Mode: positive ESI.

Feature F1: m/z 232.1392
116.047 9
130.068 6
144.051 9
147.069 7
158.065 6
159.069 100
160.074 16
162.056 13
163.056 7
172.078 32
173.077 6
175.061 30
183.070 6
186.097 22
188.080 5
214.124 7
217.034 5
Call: Reads as calcium adduct ion (CaC13H22N+). This scan alone may not settle the call. RT 3.5 min.

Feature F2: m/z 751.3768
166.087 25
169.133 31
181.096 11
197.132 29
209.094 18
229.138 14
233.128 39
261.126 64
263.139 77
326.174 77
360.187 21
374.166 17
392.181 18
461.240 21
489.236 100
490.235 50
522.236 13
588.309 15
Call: [M+H]+ of C38H50N6O10; probably CC(C)C(NC(=O)C1CCCN1C(=O)C(N)Cc1ccc(O)cc1)C(=O)NC(CCC(=O)O)C(=O)N1CCCC1C(=O)NC(Cc1ccccc1)C(=O)O or a near isomer. RT 2.8 min.
Structure candidates for C38H50N6O10 [M+H]+, most likely first: CC(C)C(NC(=O)C1CCCN1C(=O)C(N)Cc1ccc(O)cc1)C(=O)NC(CCC(=O)O)C(=O)N1CCCC1C(=O)NC(Cc1ccccc1)C(=O)O 0.75; not listed 0.25
Peak assignments: 166.087 = C9H12NO2+; 169.133 = C9H17N2O+; 181.096 = C9H13N2O2+; 197.132 = C15H17+; 229.138 = C8H17N6O2+; 233.128 = C13H17N2O2+; 263.139 = C14H19N2O3+

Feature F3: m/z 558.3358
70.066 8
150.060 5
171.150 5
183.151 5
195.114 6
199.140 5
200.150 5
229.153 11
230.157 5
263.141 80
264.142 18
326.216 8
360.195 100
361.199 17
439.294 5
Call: [M+H]+ of C29H43N5O6; probably CC(C)C(N)C(=O)NC(C(=O)N1CCCC1C(=O)N1CCCC1C(=O)NC(Cc1ccccc1)C(=O)O)C(C)C or a near isomer. RT 2.7 min.
Structure candidates for C29H43N5O6 [M+H]+, most likely first: CC(C)C(N)C(=O)NC(C(=O)N1CCCC1C(=O)N1CCCC1C(=O)NC(Cc1ccccc1)C(=O)O)C(C)C 0.75; not listed 0.25
Peak assignments: 70.066 = C4H8N+; 171.150 = C9H19N2O+; 183.151 = C10H19N2O+; 195.114 = C10H15N2O2+; 200.150 = C8H18N5O+; 229.153 = C11H21N2O3+; 360.195 = C19H26N3O4+ loss of C10H18N2O2

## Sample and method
Sample origin: Pseudomonas aeruginosa
Instrument: microTOF LC
Strain: PA14
Genotype: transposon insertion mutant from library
Extract: ethyl acetate/methanol
Data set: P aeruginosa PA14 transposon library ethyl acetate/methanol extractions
Tags: proteomics
MassIVE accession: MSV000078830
